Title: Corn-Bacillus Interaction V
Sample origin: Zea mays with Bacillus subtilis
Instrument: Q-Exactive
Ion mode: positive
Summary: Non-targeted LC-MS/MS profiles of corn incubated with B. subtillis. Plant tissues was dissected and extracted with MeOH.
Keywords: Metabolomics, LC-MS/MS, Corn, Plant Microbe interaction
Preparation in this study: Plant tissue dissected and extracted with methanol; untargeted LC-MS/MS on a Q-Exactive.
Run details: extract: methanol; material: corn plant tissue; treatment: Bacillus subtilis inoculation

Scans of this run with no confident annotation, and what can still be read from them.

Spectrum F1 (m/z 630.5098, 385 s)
307.226	4961 = C19H31O3+
276.204	3733
275.200	10000 = C18H27O2+
163.113	2776 = C11H15O+
145.103	2896
133.101	2739 = C10H13+
121.101	2416 = C9H13+
119.086	2385 = C9H11+
95.086	2466 = C7H11+
81.070	3142 = C6H9+
Identity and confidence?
Ion C39H68NO5+, likely [M+NH4]+ of C39H64O5; structure open. Estimated probability 0.77.

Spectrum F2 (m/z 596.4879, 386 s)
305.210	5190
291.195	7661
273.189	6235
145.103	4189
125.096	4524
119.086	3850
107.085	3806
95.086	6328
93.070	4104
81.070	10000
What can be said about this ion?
By mass alone: 125.096 C8H13O+, 119.086 C9H11+, 107.085 C8H11+, 95.086 C7H11+, 93.070 C7H9+, 81.070 C6H9+.

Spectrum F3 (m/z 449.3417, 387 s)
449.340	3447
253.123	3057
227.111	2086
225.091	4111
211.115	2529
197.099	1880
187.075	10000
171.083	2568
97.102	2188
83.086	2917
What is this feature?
Ion formula probably C29H46NaO2+. Another ion of the same compound would help confirm this.

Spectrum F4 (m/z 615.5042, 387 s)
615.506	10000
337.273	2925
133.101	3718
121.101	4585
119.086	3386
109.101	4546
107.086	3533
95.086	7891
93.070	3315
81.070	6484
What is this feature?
By mass alone: 133.101 C10H13+, 121.101 C9H13+, 119.086 C9H11+, 109.101 C8H13+, 107.086 C8H11+, 95.086 C7H11+, 93.070 C7H9+, 81.070 C6H9+.

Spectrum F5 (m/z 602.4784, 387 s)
307.226	3618 = C19H31O3+
276.204	2195
275.200	10000 = C18H27O2+
257.190	1946 = C18H25O+
239.180	1725 = C18H23+
163.112	2310 = C11H15O+
149.096	1893 = C10H13O+
145.101	1915 = C11H13+
133.101	2183 = C10H13+
83.086	1626 = C6H11+
Annotation?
Ion formula probably C37H64NO5+. Estimated probability 0.56.

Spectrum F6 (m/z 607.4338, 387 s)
607.434	10000 = C37H60NaO5+ (precursor)
548.285	193
547.269	338
461.241	158
460.232	60
330.213	253
329.209	1104 = C19H30NaO3+
Best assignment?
Ion formula probably C37H60NaO5+.

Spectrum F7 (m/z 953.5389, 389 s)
953.542	7563 = C56H74N4NaO8+ (precursor)
676.244	5396
675.244	10000
644.221	3518
643.215	6187 = C35H32N4NaO7+
588.232	5967
587.228	8477
571.229	3440
515.205	3315
335.259	2666 = C21H35O3+
Which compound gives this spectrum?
Ion formula probably C56H74N4NaO8+. Another ion of the same compound would help confirm this. Estimated probability 0.73.

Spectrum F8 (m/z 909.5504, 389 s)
909.549	4963 = C55H74N4NaO6+ (precursor)
632.256	3962
631.252	10000
582.220	2242
581.217	6045 = C34H30N4NaO4+
555.239	1661
537.226	2498
378.191	4353 = C20H28NO6+
332.186	1770 = C19H26NO4+
314.175	1638 = C19H24NO3+
Identity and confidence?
Ion C55H74N4NaO6+, likely [M+Na]+ of C55H74N4O6; structure open. Another ion of the same compound would help confirm this. Estimated probability 0.85.

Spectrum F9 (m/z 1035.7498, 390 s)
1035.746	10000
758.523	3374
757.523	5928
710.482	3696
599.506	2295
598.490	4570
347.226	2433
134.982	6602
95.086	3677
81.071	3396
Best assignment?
By mass alone: 95.086 C7H11+.

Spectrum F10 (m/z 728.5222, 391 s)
600.507	5195
599.503	10000 = C39H67O4+
573.488	2118 = C37H65O4+
239.092	1262 = C12H15O5+
169.026	1366 = C4H10O5P+
121.101	1234 = C9H13+
109.101	1820 = C8H13+
95.086	4026 = C7H11+
93.070	1616 = C7H9+
81.070	4177 = C6H9+
What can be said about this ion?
[M+NH4]+ of C40H71O8P; probably CCCCCC=CCC=CCCCCCCCC(=O)OCC(COP(=O)(O)OC)OC(=O)CCCCCCCC=CCC=CCCCCC or a near isomer. Estimated probability 0.71.
Possible structures for C40H71O8P [M+NH4]+ (probability): 0.71 CCCCCC=CCC=CCCCCCCCC(=O)OCC(COP(=O)(O)OC)OC(=O)CCCCCCCC=CCC=CCCCCC | 0.03 CCC=CCC=CCC=CCCCCCCCCCC(=O)OC(COC(=O)CCCCCCCC=CCCCCCC)COP(=O)(O)OC | 0.26 something else

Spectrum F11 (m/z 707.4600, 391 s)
597.476	779
596.473	3855
595.470	7427
574.492	674
573.489	1556 = C37H65O4+
134.982	10000 = CH5NaO4P+
109.101	554 = C8H13+
95.086	1233 = C7H11+
93.070	883 = C7H9+
81.070	949 = C6H9+
What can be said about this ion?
Ion formula probably C38H69NaO8P+. A better scan would help confirm this. Estimated probability 0.70.
Possible structures for C38H69O8P [M+Na]+ (probability): 0.11 CCC=CCC=CCC=CCCCCCCCC(=O)OC(COC(=O)CCCCCCCCCCCCCCC)COP(=O)(O)OC | 0.04 CCCC=CCC=CCCCCCCCC(=O)OC(COC(=O)CCCCCCCC=CCCCCCCCC)COP(=O)(O)OC | 0.04 CCC=CCC=CCC=CCCCCCCCCCC(=O)OC(COC(=O)CCCCCCCCCCCCC)COP(=O)(O)OC | 0.81 something else

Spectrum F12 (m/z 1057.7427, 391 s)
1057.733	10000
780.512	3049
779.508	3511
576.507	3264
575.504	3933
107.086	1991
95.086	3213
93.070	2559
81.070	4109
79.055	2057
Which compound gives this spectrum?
By mass alone: 107.086 C8H11+, 95.086 C7H11+, 93.070 C7H9+, 81.070 C6H9+, 79.055 C6H7+.

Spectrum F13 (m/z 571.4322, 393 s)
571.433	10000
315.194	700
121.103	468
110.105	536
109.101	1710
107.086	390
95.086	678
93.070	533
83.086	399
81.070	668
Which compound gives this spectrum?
Ion formula probably C40H57O2+. What was isolated is the M+2 isotope of that ion. Estimated probability 0.74.

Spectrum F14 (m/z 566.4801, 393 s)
293.211	3196 = C18H29O3+
275.200	10000 = C18H27O2+
145.101	3523 = C11H13+
133.101	2428 = C10H13+
121.101	2412 = C9H13+
119.086	3701 = C9H11+
109.101	5884 = C8H13+
105.070	2225 = C8H9+
95.086	2361 = C7H11+
81.070	2345 = C6H9+
What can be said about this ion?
Ion C34H64NO5+, likely [M+NH4]+ of C34H60O5; structure open. Estimated probability 0.80.

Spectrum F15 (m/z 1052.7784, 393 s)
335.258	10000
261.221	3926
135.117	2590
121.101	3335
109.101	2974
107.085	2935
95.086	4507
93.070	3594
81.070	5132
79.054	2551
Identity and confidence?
By mass alone: 135.117 C10H15+, 121.101 C9H13+, 109.101 C8H13+, 107.085 C8H11+, 95.086 C7H11+, 93.070 C7H9+, 81.070 C6H9+, 79.054 C6H7+.

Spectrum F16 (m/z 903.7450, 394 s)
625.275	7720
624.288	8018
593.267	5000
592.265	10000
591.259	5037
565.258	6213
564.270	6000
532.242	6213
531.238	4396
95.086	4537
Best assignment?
Ion formula probably C57H100NaO6+. A better scan would help confirm this. Much of the strong signal is not assigned to this ion.

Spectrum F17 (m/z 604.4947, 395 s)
309.242	5430 = C19H33O3+
278.219	2366
277.216	10000 = C18H29O2+
165.128	4348 = C11H17O+
121.101	1536 = C9H13+
113.096	3967 = C7H13O+
95.086	1681 = C7H11+
93.070	1832 = C7H9+
85.101	3052 = C6H13+
81.070	1664 = C6H9+
Identity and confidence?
Ion C37H66NO5+, likely [M+NH4]+ of C37H62O5; structure open. Estimated probability 0.78.

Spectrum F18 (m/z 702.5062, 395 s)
574.491	5049
573.488	10000 = C37H65O4+
121.101	1511 = C9H13+
109.101	1804 = C8H13+
107.086	1544 = C8H11+
95.086	3765 = C7H11+
93.070	2382 = C7H9+
85.101	1343 = C6H13+
83.086	1536 = C6H11+
81.070	2742 = C6H9+
Best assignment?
Ion C38H73NO8P+, likely [M+NH4]+ of C38H69O8P; structure open. Estimated probability 0.96.
Possible structures for C38H69O8P [M+NH4]+ (probability): 0.30 CCC=CCC=CCC=CCCCCCCCC(=O)OC(COC(=O)CCCCCCCCCCCCCCC)COP(=O)(O)OC | 0.04 CCC=CCC=CCC=CCCCCCCCC(=O)OCC(COP(=O)(O)OC)OC(=O)CCCCCCCCCCCCCCC (in silico) | 0.66 something else

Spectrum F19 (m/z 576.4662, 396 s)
531.407	695 = C30H59O5S+ loss of C2H7N
345.210	1065
291.198	439 = C15H31O3S+
273.188	467 = C15H29O2S+
123.011	759 = C3H7O3S+
111.117	778 = C8H15+
105.001	10000 = C3H5O2S+
97.101	938 = C7H13+
85.101	1393 = C6H13+
77.006	465 = C2H5OS+
Best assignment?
Ion C32H66NO5S+, likely [M+NH4]+ of C32H62O5S; structure open. Estimated probability 0.81.
Possible structures for C32H62O5S [M+NH4]+ (probability): 0.19 CCCCCCCCCCCCCCOC(=O)CCS(=O)CCC(=O)OCCCCCCCCCCCC (in silico) | 0.81 something else

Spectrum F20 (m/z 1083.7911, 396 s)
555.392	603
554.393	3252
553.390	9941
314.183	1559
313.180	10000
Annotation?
Ion formula probably C60H116NaO10S2+. Another ion of the same compound would help confirm this. Much of the strong signal is not assigned to this ion.

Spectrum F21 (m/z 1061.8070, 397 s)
540.256	900
539.241	2242
531.408	1351
345.210	1267 = C18H33O4S+
273.193	723
123.011	1066 = C3H7O3S+
111.118	726
105.001	10000 = C3H5O2S+
97.101	1384 = C7H13+
85.101	1185 = C6H13+
Which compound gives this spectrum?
Ion formula probably C60H117O10S2+. Estimated probability 0.58.
Possible structures for C30H58O5S [2M+H]+ (probability): 0.30 Didodecyl 3,3'-sulphinylbispropionate, CCCCCCCCCCCCOC(=O)CC[S+]([O-])CCC(=O)OCCCCCCCCCCCC | 0.70 something else

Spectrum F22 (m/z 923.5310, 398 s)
923.536	3479 = C55H72N4NaO7+ (precursor)
647.240	792
646.253	3828
645.232	10000
613.245	890
596.200	1155
595.197	2747 = C34H28N4NaO5+
551.205	1884
538.229	1842
537.226	5000
Identity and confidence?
Ion C55H72N4NaO7+, likely [M+Na]+ of C55H72N4O7; structure open. Another ion of the same compound would help confirm this. Estimated probability 0.80.

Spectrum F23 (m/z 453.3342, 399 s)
453.334	2529 = C28H46NaO3+ (precursor)
188.040	1172
187.037	10000 = C9H8NaO3+
Which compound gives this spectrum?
Ion C28H46NaO3+, likely [M+Na]+ of C28H46O3; structure open. Another ion of the same compound would help confirm this. Estimated probability 0.71.

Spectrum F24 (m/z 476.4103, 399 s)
432.356	3704
431.352	9609 = C28H47O3+ loss of C2H7N
221.121	867
207.101	1899 = C12H15O3+
193.086	1131 = C11H13O3+
179.070	708 = C10H11O3+
168.076	1080
167.070	10000 = C9H11O3+
165.091	801 = C10H13O2+
151.076	1964 = C9H11O2+
Which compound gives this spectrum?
Ion formula probably C30H54NO3+. This spectrum alone may not be enough to confirm it. Estimated probability 0.59.

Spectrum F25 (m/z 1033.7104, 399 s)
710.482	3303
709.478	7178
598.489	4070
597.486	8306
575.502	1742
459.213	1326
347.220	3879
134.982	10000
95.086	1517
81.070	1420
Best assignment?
By mass alone: 95.086 C7H11+, 81.070 C6H9+.

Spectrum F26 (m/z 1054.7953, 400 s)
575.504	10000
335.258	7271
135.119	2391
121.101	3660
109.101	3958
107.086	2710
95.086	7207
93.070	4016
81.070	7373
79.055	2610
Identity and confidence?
By mass alone: 121.101 C9H13+, 109.101 C8H13+, 107.086 C8H11+, 95.086 C7H11+, 93.070 C7H9+, 81.070 C6H9+, 79.055 C6H7+.

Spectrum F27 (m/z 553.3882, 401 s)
553.391	4744 = C30H58NaO5S+ (precursor)
314.185	2004
313.180	10000 = C15H30NaO3S+
313.147	446
89.061	818
Best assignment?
Ion C30H58NaO5S+, likely [M+Na]+ of C30H58O5S; structure open. Estimated probability 0.71.
Possible structures for C30H58O5S [M+Na]+ (probability): 0.37 Didodecyl 3,3'-sulphinylbispropionate, CCCCCCCCCCCCOC(=O)CC[S+]([O-])CCC(=O)OCCCCCCCCCCCC | 0.63 something else

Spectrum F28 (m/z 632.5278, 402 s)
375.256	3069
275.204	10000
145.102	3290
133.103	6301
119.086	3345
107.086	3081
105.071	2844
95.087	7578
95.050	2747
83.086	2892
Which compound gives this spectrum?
Composition C39H70NO5+; not identified further. A better scan would help confirm this.

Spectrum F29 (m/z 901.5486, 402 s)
624.253	3950
623.250	10000 = C35H35N4O7+
606.243	2404
605.240	5029 = C35H33N4O6+
591.262	1145 = C35H35N4O5+
573.213	1432 = C34H29N4O5+
563.247	1282
546.222	1703
545.219	4729 = C33H29N4O4+
517.224	2257
Annotation?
Ion C55H73N4O7+, likely [M+H]+ of C55H72N4O7; structure open. Class: Tetrapyrroles and derivatives. Estimated probability 0.87.
Possible structures for C55H72N4O7 [M+H]+ (probability): 0.25 C=Cc1c(C)c2cc3nc(c4c5[nH]c(cc6nc(cc1[nH]2)C(C=O)=C6CC)c(C)c5C(=O)C4(O)C(=O)OC)C(CCC(=O)OCC=C(C)CCCC(C)CCCC(C)CCCC(C)C)C3C | 0.75 something else

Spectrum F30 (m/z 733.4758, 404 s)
733.478	2338 = C40H71NaO8P+ (precursor)
623.504	662 = C39H68NaO4+
622.488	3384
621.485	7217
599.504	1439 = C39H67O4+
345.180	1146 = C15H31NaO5P+
134.982	10000 = CH5NaO4P+
109.102	685
95.086	1381 = C7H11+
81.070	1779 = C6H9+
Identity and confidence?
Tentatively CCCCCC=CCC=CCCCCCCCC(=O)OCC(COP(=O)(O)OC)OC(=O)CCCCCCCC=CCC=CCCCCC or a related isomer (C40H71O8P, [M+Na]+). A better scan would help confirm this. Estimated probability 0.57.
Possible structures for C40H71O8P [M+Na]+ (probability): 0.57 CCCCCC=CCC=CCCCCCCCC(=O)OCC(COP(=O)(O)OC)OC(=O)CCCCCCCC=CCC=CCCCCC | 0.03 CCC=CCC=CCC=CCCCCCCCCCC(=O)OC(COC(=O)CCCCCCCC=CCCCCCC)COP(=O)(O)OC | 0.40 something else
